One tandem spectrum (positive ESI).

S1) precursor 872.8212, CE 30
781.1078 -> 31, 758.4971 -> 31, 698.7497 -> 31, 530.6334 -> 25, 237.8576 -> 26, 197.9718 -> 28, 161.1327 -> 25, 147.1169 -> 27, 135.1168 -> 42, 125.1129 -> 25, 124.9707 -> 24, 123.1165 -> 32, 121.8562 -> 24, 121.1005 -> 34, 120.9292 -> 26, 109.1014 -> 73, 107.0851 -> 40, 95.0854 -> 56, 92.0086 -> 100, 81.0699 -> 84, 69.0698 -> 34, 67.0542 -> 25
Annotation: Fragments with one fitting formula: 147.1169 C11H15+, 135.1168 C10H15+, 123.1165 C9H15+, 121.1005 C9H13+, 109.1014 C8H13+, 107.0851 C8H11+, 95.0854 C7H11+, 81.0699 C6H9+, 69.0698 C5H9+, 67.0542 C5H7+. Eluted at 28.1 min.

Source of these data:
Organism or sample type: Mus musculus
MS platform: Thermo Q Exactive Orbitrap
Preparation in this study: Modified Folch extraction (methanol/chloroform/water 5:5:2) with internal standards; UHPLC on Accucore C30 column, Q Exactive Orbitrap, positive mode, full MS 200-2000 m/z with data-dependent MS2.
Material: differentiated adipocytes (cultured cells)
Genotype: wild type
Treatment: odd-chain fatty acid mix (FA 15:0, FA 17:0)
Time: 96 h
Dose: 100 uM
Strain: 3T3-L1
Data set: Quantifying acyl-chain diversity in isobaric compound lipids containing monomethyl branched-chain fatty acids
